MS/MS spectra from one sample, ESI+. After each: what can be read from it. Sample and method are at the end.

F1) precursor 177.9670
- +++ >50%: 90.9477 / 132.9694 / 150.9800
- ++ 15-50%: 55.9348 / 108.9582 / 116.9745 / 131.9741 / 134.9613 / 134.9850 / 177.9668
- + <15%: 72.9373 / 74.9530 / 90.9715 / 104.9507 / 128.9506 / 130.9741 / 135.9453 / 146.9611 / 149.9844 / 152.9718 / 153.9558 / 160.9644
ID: Reads as inorganic or metal-containing ion. It comes off at 12.5 min.

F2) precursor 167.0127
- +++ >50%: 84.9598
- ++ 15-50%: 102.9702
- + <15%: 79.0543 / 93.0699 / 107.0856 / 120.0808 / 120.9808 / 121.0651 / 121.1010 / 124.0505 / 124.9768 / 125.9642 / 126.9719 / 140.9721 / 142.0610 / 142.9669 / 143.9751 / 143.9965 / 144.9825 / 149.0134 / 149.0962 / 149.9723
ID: Reads as inorganic or metal-containing ion. A better scan would help confirm this. It comes off at 12.4 min.

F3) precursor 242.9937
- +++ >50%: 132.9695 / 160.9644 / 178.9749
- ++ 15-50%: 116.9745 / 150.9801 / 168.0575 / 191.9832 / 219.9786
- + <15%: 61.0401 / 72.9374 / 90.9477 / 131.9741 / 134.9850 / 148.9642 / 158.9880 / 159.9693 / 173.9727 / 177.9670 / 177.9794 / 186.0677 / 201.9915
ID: Reads as inorganic or metal-containing ion. It comes off at 12.4 min.

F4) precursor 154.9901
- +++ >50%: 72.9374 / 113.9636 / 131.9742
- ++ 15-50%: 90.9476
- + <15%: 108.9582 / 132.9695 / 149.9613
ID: Reads as inorganic or metal-containing ion. It comes off at 12.5 min.

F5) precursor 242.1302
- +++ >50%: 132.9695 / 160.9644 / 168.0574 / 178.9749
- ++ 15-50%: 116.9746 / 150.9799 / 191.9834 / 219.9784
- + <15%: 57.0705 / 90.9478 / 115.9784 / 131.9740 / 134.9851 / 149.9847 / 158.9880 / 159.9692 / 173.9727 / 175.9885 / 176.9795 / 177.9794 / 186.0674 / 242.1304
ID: Ion formula probably C13H21ClNO+. Some main peaks are unassigned, so the spectrum may be mixed. It comes off at 12.4 min.

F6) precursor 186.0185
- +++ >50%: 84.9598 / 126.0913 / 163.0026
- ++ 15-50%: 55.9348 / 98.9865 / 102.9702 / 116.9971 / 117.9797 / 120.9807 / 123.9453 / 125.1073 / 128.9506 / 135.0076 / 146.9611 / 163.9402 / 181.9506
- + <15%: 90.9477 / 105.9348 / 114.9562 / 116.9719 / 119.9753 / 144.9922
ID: No annotation. It comes off at 12.5 min.

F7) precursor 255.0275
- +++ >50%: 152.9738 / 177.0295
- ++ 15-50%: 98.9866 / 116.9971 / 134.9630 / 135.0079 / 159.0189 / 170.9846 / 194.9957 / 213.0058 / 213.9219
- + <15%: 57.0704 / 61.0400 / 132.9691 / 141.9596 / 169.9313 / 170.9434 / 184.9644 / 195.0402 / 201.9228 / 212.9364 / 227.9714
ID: Candidate ion formulas, none certain: C9H8ClN4O3+ 0.14. It comes off at 12.5 min.

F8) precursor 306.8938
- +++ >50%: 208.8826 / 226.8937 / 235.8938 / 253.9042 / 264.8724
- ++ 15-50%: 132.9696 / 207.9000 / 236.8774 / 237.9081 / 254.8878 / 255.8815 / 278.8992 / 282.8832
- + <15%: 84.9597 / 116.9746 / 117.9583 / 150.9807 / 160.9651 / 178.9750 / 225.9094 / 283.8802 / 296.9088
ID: Reads as inorganic or metal-containing ion. It comes off at 12.5 min.

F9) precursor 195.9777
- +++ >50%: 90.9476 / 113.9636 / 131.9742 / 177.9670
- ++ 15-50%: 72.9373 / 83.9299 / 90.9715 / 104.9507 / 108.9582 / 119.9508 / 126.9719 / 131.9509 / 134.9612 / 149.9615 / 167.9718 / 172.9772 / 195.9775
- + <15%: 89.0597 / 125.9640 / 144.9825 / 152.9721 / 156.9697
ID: Reads as inorganic or metal-containing ion. It comes off at 12.4 min.

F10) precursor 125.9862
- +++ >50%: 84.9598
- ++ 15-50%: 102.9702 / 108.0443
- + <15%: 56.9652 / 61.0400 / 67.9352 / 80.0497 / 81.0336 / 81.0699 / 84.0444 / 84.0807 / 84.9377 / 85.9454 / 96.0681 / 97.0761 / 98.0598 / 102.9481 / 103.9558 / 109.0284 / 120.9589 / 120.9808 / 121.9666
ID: Reads as calcium adduct ion (CaC3H4NO2+). It comes off at 12.4 min.

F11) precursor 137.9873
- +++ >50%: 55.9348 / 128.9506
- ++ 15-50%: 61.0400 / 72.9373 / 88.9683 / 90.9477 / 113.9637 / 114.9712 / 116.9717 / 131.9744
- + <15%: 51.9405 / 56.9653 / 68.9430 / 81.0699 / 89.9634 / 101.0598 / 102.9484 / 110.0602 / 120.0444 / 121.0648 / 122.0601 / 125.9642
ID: Reads as inorganic or metal-containing ion. It comes off at 12.5 min.

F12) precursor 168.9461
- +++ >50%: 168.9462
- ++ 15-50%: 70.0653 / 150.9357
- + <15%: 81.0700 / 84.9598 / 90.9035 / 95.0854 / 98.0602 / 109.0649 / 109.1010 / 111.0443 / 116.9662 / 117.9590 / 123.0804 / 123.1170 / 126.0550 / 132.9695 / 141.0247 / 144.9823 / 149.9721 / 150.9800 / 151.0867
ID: Reads as metal adduct ion. It comes off at 12.5 min.

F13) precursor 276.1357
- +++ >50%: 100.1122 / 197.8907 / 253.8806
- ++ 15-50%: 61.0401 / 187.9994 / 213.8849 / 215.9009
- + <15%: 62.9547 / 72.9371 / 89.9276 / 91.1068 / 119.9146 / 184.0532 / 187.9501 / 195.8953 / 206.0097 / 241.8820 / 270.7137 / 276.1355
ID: Ion formula probably C17H19NNaO+. This ion alone may not settle the call. Some main peaks are unassigned, so the spectrum may be mixed. It comes off at 12.5 min.

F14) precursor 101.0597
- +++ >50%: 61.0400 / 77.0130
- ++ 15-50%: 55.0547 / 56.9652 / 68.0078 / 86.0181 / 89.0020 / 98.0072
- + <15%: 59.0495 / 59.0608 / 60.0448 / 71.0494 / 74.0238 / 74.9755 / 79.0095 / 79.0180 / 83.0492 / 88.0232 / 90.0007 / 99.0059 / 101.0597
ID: C5H9O2+; most likely C5H8O2 as [M+H]+. No structure assigned. Some main peaks are unassigned, so the spectrum may be mixed. It comes off at 12.4 min.

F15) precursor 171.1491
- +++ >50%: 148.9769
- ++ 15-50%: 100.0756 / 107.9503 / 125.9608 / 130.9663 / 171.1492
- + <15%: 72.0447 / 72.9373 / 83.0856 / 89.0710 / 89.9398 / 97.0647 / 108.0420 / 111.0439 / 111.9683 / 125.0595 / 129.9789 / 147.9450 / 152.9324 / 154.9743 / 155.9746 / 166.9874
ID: Ion formula probably C9H19N2O+. Some main peaks are unassigned, so the spectrum may be mixed. It comes off at 12.5 min.

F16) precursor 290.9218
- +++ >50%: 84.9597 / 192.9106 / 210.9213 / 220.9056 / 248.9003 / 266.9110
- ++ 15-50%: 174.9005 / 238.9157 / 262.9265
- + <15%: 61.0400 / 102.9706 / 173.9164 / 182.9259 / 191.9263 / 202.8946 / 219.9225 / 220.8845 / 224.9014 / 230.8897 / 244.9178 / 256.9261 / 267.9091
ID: Reads as inorganic or metal-containing ion. It comes off at 12.5 min.

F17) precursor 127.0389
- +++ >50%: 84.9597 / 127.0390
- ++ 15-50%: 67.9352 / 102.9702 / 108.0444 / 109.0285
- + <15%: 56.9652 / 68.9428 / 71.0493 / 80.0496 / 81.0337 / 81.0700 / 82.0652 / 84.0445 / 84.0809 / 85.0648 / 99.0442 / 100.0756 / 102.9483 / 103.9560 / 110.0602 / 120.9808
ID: Mass differences fit H2O to 109.0285, CH2O2 to 81.0337. Small ions: 109.0285 C6H5O2+, 99.0442 C5H7O2+, 81.0337 C5H5O+, 71.0493 C4H7O+. It comes off at 12.5 min.

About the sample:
Source: Homo sapiens
Mass spectrometer: Q Exactive
Run details: material: urine; method: C18 RP-UHPLC, positive mode, Q Exactive
Dataset: IIN - Seed Urine Data
Tags: Urine, Diabetes, Human
